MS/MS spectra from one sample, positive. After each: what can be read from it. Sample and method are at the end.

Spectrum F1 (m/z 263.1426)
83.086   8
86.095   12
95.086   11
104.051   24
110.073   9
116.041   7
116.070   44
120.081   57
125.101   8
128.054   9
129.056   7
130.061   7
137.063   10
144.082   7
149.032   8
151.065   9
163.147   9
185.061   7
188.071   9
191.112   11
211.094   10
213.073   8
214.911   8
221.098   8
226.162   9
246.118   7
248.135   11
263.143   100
[M+H]+ of C11H22N2O3S; a weak lead is Leu-met, CSCCC(NC(=O)C(N)CC(C)C)C(=O)O or something close to it. A better scan would help confirm this. (p = 0.65). Retention 2.1 min.
Structure candidates for C11H22N2O3S [M+H]+, most likely first: Leu-met, CSCCC(NC(=O)C(N)CC(C)C)C(=O)O 0.20 | H-Ile-Met-OH, CCC(C)C(N)C(=O)NC(CCSC)C(=O)O 0.06 | something else 0.74
Assigned peaks: 263.143 precursor | 246.118 C11H20NO3S+ loss of NH3 | 185.061 C9H13O2S+ loss of C2H10N2O | 144.082 C10H10N+ | 137.063 C5H13O2S+ | 129.056 C6H9O3+ | 128.054 C6H10NS+ | 120.081 C8H10N+ | 116.070 C5H10NO2+ | 104.051 C4H10NS+ | 95.086 C7H11+ | 86.095 C5H12N+ | 83.086 C6H11+

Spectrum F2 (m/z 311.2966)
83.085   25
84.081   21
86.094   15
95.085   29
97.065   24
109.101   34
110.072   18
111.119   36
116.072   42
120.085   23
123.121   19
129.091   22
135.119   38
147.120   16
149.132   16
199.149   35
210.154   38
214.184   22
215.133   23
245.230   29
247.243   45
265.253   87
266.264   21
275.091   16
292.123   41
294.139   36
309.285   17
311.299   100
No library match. No formula scored well. Losses from the precursor: C2H6O to 265.253. Fragments with one fitting formula: 84.081 C5H10N+, 83.085 C6H11+. Commonly read as 84.081 (lysine or pipecolate immonium), though other structures fit. Retention 2.1 min.

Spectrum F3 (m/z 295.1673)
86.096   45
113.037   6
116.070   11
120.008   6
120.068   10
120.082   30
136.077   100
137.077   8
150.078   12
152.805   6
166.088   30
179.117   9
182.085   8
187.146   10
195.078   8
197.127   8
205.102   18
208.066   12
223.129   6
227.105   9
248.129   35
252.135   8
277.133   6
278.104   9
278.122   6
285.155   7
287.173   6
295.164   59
[M+H]+ of C15H22N2O4; a weak lead is H-Tyr-Leu-OH, CC(C)CC(NC(=O)C(N)Cc1ccc(O)cc1)C(=O)O or something close to it. Class: Carboxylic acids and derivatives. (p = 0.58). Retention 2.1 min.
Assigned peaks: 295.164 precursor | 248.129 C14H18NO3+ loss of CH5NO | 197.127 C10H17N2O2+ loss of C5H6O2 | 195.078 C9H11N2O3+ | 187.146 C14H19+ | 179.117 C10H15N2O+ | 136.077 C8H10NO+ | 120.082 C8H10N+ | 116.070 C5H10NO2+ | 113.037 C9H5+ | 86.096 C5H12N+

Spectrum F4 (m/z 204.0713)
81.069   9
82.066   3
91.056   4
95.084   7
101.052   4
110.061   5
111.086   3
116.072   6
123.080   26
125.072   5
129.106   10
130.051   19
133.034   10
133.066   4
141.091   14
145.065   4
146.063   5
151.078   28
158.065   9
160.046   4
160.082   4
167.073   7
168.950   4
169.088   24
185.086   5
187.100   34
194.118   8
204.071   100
Ion formula probably C8H14NO3S+. A better scan would help confirm this. Retention 2.1 min.

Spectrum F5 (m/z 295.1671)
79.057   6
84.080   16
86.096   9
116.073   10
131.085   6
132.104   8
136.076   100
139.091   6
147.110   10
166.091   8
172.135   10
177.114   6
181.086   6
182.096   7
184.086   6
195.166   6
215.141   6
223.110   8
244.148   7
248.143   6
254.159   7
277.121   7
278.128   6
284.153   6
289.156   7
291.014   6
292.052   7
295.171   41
Ion formula probably C15H23N2O4+. (p = 0.59). Retention 2.1 min.
Assigned peaks: 182.096 C13H12N+ | 181.086 C10H13O3+ | 172.135 C9H18NO2+ | 136.076 C8H10NO+ | 131.085 C10H11+ | 86.096 C5H12N+ | 84.080 C5H10N+

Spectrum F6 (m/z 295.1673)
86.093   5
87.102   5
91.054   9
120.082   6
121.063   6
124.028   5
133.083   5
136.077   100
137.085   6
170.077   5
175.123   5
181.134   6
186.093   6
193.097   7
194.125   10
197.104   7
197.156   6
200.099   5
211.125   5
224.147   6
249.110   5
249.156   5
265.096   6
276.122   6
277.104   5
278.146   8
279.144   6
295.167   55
[M+H]+ of C15H22N2O4; a weak lead is H-Tyr-Leu-OH, CC(C)CC(NC(=O)C(N)Cc1ccc(O)cc1)C(=O)O or something close to it. Class: Carboxylic acids and derivatives. (p = 0.70). Retention 2.2 min.
Structure candidates for C15H22N2O4 [M+H]+, most likely first: H-Tyr-Leu-OH, CC(C)CC(NC(=O)C(N)Cc1ccc(O)cc1)C(=O)O 0.12 | CCCCC(NC(=O)C(N)Cc1ccc(O)cc1)C(=O)O 0.03 | something else 0.85
Assigned peaks: 295.167 precursor | 249.110 C14H17O4+ loss of CH6N2 | 211.125 C14H15N2+ loss of CH8O4 | 193.097 C10H13N2O2+ | 186.093 C12H12NO+ | 181.134 C10H17N2O+ | 175.123 C11H15N2+ | 136.077 C8H10NO+ | 121.063 C8H9O+ | 120.082 C8H10N+ | 91.054 C7H7+

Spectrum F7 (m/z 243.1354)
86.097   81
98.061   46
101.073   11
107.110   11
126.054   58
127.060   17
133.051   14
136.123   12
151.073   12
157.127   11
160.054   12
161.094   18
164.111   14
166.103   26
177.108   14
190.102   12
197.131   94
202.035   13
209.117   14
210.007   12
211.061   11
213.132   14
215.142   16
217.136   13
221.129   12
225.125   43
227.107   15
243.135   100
Composition C11H19N2O4+; not identified further. A better scan would help confirm this. Retention 2.1 min.

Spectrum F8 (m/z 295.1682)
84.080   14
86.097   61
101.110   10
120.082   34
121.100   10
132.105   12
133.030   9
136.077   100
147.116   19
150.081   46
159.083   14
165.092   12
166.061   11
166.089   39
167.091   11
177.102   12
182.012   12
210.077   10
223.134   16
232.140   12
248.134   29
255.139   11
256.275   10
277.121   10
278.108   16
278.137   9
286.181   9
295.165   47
Likely formula C15H22N2O4 ([M+H]+, ion C15H23N2O4+). A better scan would help confirm this. (p = 0.81). Retention 2.1 min.
Assigned peaks: 295.165 precursor | 278.137 C15H20NO4+ loss of NH3 | 223.134 C13H19O3+ loss of C2H4N2O | 210.077 C10H12NO4+ loss of C5H11N | 177.102 C10H13N2O+ | 165.092 C10H13O2+ | 147.116 C11H15+ | 136.077 C8H10NO+ | 121.100 C9H13+ | 120.082 C8H10N+ | 86.097 C5H12N+ | 84.080 C5H10N+

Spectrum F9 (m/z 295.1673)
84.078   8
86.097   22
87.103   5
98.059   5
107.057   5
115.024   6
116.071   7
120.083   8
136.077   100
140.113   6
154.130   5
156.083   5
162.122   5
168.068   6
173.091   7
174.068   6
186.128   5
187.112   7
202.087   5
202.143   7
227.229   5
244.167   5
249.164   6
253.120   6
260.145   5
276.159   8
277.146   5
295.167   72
Likely formula C15H22N2O4 ([M+H]+, ion C15H23N2O4+). Retention 2.2 min.

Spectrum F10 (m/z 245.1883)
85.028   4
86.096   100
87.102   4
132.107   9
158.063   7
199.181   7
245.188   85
Likely formula C12H24N2O3 ([M+H]+, ion C12H25N2O3+). Class: Carboxylic acids and derivatives. A better scan would help confirm this. (p = 0.77). Retention 2.1 min.
Assigned peaks: 245.188 precursor | 199.181 C11H23N2O+ loss of CH2O2 | 86.096 C5H12N+ | 85.028 C4H5O2+

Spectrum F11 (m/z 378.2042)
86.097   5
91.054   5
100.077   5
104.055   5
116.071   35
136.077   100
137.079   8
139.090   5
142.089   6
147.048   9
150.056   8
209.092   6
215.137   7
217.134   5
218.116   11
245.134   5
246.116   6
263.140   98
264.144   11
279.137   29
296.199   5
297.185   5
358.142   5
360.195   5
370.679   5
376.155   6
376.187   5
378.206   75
[M+H]+ of C19H27N3O5; a weak lead is Val-Tyr-Pro, CC(C)C(N)C(=O)NC(Cc1ccc(O)cc1)C(=O)N1CCCC1C(=O)O or something close to it. (p = 0.52). Retention 2.1 min.
Structure candidates for C19H27N3O5 [M+H]+, most likely first: Val-Tyr-Pro, CC(C)C(N)C(=O)NC(Cc1ccc(O)cc1)C(=O)N1CCCC1C(=O)O 0.13 | NCCCCC(=O)NC(Cc1ccc(O)cc1)C(=O)N1CCCC1C(=O)O (in silico) 0.11 | Tyr-Val-Pro, CC(C)C(NC(=O)C(N)Cc1ccc(O)cc1)C(=O)N1CCCC1C(=O)O 0.07 | something else 0.69
Assigned peaks: 378.206 precursor | 360.195 C19H26N3O4+ loss of H2O | 296.199 C15H26N3O3+ loss of C4H2O2 | 263.140 C14H19N2O3+ | 218.116 C13H16NO2+ | 217.134 C13H17N2O+ | 215.137 C10H19N2O3+ | 209.092 C10H13N2O3+ | 150.056 C8H8NO2+ | 136.077 C8H10NO+ | 116.071 C5H10NO2+ | 100.077 C5H10NO+ | 91.054 C7H7+ | 86.097 C5H12N+

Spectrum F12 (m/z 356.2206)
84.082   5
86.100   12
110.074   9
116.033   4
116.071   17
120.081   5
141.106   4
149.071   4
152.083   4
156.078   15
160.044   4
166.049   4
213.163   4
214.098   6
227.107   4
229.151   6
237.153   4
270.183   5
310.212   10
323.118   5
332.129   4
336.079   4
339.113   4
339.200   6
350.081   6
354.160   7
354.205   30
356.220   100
Ion formula probably C17H30N3O5+. A better scan would help confirm this. Retention 2.2 min.

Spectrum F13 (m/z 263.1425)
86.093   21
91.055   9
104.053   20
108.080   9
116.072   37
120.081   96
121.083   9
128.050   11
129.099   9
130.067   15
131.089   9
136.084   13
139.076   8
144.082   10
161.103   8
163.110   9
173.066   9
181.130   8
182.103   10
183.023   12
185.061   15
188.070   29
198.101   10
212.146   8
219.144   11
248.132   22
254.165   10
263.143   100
[M+H]+ of C11H22N2O3S; a weak lead is Leu-met, CSCCC(NC(=O)C(N)CC(C)C)C(=O)O or something close to it. A better scan would help confirm this. (p = 0.63). Retention 2.2 min.
Structure candidates for C11H22N2O3S [M+H]+, most likely first: Leu-met, CSCCC(NC(=O)C(N)CC(C)C)C(=O)O 0.20 | H-Ile-Met-OH, CCC(C)C(N)C(=O)NC(CCSC)C(=O)O 0.06 | something else 0.74
Assigned peaks: 263.143 precursor | 185.061 C9H13O2S+ loss of C2H10N2O | 144.082 C10H10N+ | 139.076 C8H11O2+ | 131.089 C7H15S+ | 128.050 C9H6N+ | 120.081 C8H10N+ | 116.072 C5H10NO2+ | 108.080 C7H10N+ | 104.053 C4H10NS+ | 91.055 C7H7+

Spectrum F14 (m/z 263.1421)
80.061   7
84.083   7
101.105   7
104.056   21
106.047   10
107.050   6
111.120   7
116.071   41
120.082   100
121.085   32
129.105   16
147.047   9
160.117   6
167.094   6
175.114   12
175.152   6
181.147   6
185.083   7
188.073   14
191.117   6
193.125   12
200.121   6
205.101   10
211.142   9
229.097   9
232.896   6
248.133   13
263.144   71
Likely formula C11H22N2O3S ([M+H]+, ion C11H23N2O3S+). Class: Carboxylic acids and derivatives. A better scan would help confirm this. (p = 0.77). Retention 2.2 min.
Assigned peaks: 263.144 precursor | 211.142 C11H19N2O2+ loss of H4OS | 205.101 C8H17N2O2S+ loss of C3H6O | 193.125 C9H21O2S+ loss of C2H2N2O | 191.117 C11H15N2O+ loss of H8O2S | 188.073 C8H14NO2S+ loss of C3H9NO | 175.152 C10H23S+ loss of CN2O3 | 175.114 C9H19OS+ loss of C2H4N2O2 | 160.117 C8H18NS+ | 147.047 C6H11O2S+ | 120.082 C8H10N+ | 116.071 C5H10NO2+ | 107.050 C7H7O+

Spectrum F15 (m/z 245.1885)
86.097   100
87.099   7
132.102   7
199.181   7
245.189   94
Ion formula probably C12H25N2O3+. Class: Carboxylic acids and derivatives. (p = 0.81). Retention 2.2 min.
Structure candidates for C12H24N2O3 [M+H]+, most likely first: Leucylleucine, CC(C)CC(N)C(=O)NC(CC(C)C)C(=O)O 0.13 | H-Leu-Ile-OH, CCC(C)C(NC(=O)C(N)CC(C)C)C(=O)O 0.07 | something else 0.80
Assigned peaks: 245.189 precursor | 199.181 C11H23N2O+ loss of CH2O2 | 132.102 C6H14NO2+ | 86.097 C5H12N+

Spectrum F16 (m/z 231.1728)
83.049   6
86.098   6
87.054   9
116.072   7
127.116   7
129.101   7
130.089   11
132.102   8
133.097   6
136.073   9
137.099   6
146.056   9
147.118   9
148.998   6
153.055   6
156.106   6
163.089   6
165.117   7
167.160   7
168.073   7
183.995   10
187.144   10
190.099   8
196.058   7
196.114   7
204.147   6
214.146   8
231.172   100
Ion formula probably C11H23N2O3+. A better scan would help confirm this. Retention 2.1 min.

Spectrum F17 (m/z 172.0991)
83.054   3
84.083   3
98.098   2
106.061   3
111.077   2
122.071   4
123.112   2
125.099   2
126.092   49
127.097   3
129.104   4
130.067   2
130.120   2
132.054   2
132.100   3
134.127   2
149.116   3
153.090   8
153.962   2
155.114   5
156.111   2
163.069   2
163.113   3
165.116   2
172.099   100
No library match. No formula scored well. Losses from the precursor: CH2O2 to 126.092. Retention 2.1 min.

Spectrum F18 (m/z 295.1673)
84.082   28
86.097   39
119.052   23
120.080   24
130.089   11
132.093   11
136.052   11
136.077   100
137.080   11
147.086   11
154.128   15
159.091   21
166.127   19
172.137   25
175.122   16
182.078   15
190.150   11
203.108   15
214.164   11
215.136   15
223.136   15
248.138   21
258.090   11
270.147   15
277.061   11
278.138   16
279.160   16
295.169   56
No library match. Tentative formulas, best first: C12H27N2O4S+ (score 0.16, explains 60%). Fragments with one fitting formula: 86.097 C5H12N+, 84.082 C5H10N+. Commonly read as 86.097 (leucine or isoleucine immonium), 84.082 (lysine or pipecolate immonium), though other structures fit. Retention 2.1 min.

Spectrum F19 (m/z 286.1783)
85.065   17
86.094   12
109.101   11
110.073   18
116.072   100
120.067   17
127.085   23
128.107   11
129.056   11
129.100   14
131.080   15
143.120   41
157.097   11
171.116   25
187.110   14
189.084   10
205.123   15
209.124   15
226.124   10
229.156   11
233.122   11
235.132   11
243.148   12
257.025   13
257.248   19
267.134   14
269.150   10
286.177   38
Likely formula C13H23N3O4 ([M+H]+, ion C13H24N3O4+). A better scan would help confirm this. (p = 0.82). Retention 2.2 min.
Structure candidates for C13H23N3O4 [M+H]+, most likely first: Gly-Leu-Pro, CC(C)CC(NC(=O)CN)C(=O)N1CCCC1C(=O)O 0.11 | CC(C)CC(N)C(=O)NCC(=O)N1CCCC1C(=O)O 0.09 | Ala-Val-Pro, CC(N)C(=O)NC(C(=O)N1CCCC1C(=O)O)C(C)C 0.08 | Gly-Ile-Pro, CCC(C)C(NC(=O)CN)C(=O)N1CCCC1C(=O)O 0.07 | something else 0.65
Assigned peaks: 286.177 precursor | 269.150 C13H21N2O4+ loss of NH3 | 229.156 C11H21N2O3+ loss of C2H3NO | 157.097 C7H13N2O2+ | 128.107 C7H14NO+ | 127.085 C6H11N2O+ | 116.072 C5H10NO2+ | 109.101 C8H13+ | 85.065 C5H9O+

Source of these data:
Species: Mus musculus
MS platform: maXis
Preparation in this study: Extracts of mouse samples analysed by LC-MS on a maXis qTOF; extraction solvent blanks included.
Model: MUP-uPA
Genotype: Cd8a knockout
Title: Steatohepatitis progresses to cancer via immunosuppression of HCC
